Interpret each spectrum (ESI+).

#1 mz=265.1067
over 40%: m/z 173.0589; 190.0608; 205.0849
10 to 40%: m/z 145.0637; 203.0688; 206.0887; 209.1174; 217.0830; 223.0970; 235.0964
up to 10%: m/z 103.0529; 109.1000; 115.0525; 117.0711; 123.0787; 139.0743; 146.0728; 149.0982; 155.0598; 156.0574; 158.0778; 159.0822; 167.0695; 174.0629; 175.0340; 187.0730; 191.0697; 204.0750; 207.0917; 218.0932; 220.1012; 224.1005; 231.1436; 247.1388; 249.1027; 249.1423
Ion formula C14H17O5+; adduct and structure open. This scan alone may not settle the call. Confidence 0.98. Retention time: 175 s.
Peak assignments: 145.0637 C10H9O+; 173.0589 C11H9O2+ (C3H8O3 lost); 191.0697 C11H11O3+ (C3H6O2 lost); 205.0849 C12H13O3+ (C2H4O2 lost); 209.1174 C12H17O3+ (C2O2 lost); 223.0970 C12H15O4+ (C2H2O lost); 235.0964 C13H15O4+ (CH2O lost)

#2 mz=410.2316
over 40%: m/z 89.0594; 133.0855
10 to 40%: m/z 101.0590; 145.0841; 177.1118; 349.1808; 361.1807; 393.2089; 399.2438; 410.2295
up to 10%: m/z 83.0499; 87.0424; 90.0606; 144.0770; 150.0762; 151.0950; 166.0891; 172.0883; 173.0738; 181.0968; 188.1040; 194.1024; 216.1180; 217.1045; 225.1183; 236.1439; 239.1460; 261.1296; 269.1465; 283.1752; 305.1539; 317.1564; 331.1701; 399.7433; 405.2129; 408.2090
Low-mass fragments fit 133.0855 C6H13O3+, 89.0594 C4H9O2+. Commonly read as 133.0855 (polyethylene glycol unit), 89.0594 (polyethylene glycol unit), though other structures fit. Formula candidates: C17H36N3O6S+ 0.46. Retention time: 177 s.

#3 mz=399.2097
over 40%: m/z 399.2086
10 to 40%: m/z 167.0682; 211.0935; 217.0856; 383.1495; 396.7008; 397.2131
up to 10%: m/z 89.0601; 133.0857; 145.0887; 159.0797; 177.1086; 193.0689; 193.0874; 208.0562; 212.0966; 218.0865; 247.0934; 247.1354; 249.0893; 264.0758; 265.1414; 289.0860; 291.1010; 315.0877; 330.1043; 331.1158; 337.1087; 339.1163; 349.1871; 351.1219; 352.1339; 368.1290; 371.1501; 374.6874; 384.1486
Low-mass fragments fit 133.0857 C6H13O3+, 89.0601 C4H9O2+. Retention time: 174 s.

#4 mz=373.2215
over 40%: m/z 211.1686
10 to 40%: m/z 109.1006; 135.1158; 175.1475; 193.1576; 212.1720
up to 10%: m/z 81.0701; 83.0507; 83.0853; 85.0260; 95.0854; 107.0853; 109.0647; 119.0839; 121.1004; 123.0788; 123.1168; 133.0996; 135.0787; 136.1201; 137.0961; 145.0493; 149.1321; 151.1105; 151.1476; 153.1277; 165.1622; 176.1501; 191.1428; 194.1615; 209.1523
[M+H]+ of C19H32O7; a weak lead is CC1=C(CCC(C)OC2OC(CO)C(O)C(O)C2O)C(C)(C)CC(=O)C1 or something close to it. Class: Fatty Acyls. Confidence 0.56. Retention time: 177 s.
Possible structures for C19H32O7 [M+H]+ (probability): 0.56 CC1=C(CCC(C)OC2OC(CO)C(O)C(O)C2O)C(C)(C)CC(=O)C1; 0.44 other
Peak assignments: 109.1006 C8H13+; 135.1158 C10H15+; 137.0961 C9H13O+; 151.1476 C11H19+; 175.1475 C13H19+; 193.1576 C13H21O+; 211.1686 C13H23O2+

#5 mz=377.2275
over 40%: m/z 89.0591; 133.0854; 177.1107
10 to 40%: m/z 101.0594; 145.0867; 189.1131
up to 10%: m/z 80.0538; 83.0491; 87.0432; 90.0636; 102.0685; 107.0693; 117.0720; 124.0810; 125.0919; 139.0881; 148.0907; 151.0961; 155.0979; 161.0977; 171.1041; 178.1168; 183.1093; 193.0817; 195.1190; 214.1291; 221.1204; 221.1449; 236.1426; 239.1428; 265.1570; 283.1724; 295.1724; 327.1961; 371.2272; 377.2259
Low-mass fragments fit 101.0594 C5H9O2+, 89.0591 C4H9O2+, 87.0432 C4H7O2+. Commonly read as 89.0591 (polyethylene glycol unit), though other structures fit. Retention time: 173 s.

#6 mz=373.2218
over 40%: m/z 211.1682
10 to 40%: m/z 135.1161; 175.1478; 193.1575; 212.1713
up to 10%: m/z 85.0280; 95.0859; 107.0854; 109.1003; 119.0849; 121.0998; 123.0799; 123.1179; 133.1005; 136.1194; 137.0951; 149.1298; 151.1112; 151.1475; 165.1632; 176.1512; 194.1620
[M+H]+ of C19H32O7; a weak lead is CC1=C(CCC(C)OC2OC(CO)C(O)C(O)C2O)C(C)(C)CC(=O)C1 or something close to it. Class: Fatty Acyls. Confidence 0.56. Retention time: 177 s.
Possible structures for C19H32O7 [M+H]+ (probability): 0.56 CC1=C(CCC(C)OC2OC(CO)C(O)C(O)C2O)C(C)(C)CC(=O)C1; 0.44 other
Peak assignments: 109.1003 C8H13+; 119.0849 C9H11+; 135.1161 C10H15+; 137.0951 C9H13O+; 175.1478 C13H19+; 193.1575 C13H21O+; 211.1682 C13H23O2+

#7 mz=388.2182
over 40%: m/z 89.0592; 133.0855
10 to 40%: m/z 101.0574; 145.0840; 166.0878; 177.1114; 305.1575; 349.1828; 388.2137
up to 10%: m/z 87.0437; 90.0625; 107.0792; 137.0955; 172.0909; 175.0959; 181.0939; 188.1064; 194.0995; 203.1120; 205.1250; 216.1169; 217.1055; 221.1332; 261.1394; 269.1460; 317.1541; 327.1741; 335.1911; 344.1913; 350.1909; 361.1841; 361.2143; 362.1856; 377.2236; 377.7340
Low-mass fragments fit 133.0855 C6H13O3+, 89.0592 C4H9O2+, 87.0437 C4H7O2+. Commonly read as 133.0855 (polyethylene glycol unit), 89.0592 (polyethylene glycol unit), though other structures fit. Retention time: 173 s.

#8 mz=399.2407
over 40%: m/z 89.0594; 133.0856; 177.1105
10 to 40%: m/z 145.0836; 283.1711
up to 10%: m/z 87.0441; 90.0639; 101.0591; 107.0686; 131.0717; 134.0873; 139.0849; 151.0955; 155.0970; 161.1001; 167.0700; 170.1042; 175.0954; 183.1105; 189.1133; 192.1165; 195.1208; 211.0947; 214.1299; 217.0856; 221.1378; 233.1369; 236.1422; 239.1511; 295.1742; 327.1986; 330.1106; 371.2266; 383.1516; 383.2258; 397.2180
Low-mass fragments fit 133.0856 C6H13O3+, 89.0594 C4H9O2+, 87.0441 C4H7O2+. Commonly read as 133.0856 (polyethylene glycol unit), 89.0594 (polyethylene glycol unit), though other structures fit. Retention time: 177 s.
